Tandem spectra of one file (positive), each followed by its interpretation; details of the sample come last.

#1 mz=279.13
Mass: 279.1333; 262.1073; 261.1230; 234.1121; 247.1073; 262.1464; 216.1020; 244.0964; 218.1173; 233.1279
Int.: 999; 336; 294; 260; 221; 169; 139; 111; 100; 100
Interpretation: No formula scored well. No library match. Observed at 3.2 min.

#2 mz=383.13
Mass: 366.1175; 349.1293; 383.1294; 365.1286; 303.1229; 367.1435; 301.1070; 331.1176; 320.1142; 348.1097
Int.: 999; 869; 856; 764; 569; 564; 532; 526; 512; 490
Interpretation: Probably not a sample metabolite as such: calcium adduct ion, CaC16H27N2O4S+. Confidence 0.70. Observed at 3.2 min.

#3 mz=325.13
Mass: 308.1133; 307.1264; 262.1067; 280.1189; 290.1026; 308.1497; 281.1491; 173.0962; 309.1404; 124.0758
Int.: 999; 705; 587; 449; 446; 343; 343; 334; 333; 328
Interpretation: Probably not a sample metabolite as such: calcium adduct ion, CaC13H26O5Na+. Confidence 0.71. Observed at 3.2 min.

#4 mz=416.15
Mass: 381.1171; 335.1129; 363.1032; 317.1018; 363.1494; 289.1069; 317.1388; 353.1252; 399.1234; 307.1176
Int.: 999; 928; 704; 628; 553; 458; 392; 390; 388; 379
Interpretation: No formula scored well. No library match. Observed at 3.2 min.

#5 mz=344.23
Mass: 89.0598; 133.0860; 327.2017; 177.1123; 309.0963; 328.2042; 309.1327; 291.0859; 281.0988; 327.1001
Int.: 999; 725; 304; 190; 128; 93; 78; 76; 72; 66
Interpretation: Fragments with one fitting formula: 133.0860 C6H13O3+, 89.0598 C4H9O2+. No formula scored well. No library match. Observed at 3.2 min.

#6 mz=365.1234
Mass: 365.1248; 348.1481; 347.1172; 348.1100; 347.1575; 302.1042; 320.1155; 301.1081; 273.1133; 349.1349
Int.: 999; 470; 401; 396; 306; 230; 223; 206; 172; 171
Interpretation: Probably not a sample metabolite as such: calcium adduct ion, CaC15H23N3O5+. Confidence 0.65. Observed at 3.2 min.

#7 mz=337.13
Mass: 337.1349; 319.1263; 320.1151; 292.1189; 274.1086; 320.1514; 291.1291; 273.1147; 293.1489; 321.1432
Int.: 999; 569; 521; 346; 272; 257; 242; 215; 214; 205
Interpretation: No formula scored well. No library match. Observed at 3.2 min.

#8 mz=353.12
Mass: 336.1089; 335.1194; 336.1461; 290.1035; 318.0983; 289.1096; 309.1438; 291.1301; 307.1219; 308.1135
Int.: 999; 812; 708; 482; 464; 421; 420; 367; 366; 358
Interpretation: No formula scored well. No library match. Observed at 3.2 min.

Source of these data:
Source given for the study: environmental samples
Mass spectrometer: Q Exactive
Preparation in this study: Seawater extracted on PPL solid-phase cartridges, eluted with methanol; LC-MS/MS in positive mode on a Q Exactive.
Sample metadata: method: positive mode; material: seawater dissolved organic matter; extract: PPL solid-phase extraction
Project: Marine DOM Hawaii K-Bay Survey
MassIVE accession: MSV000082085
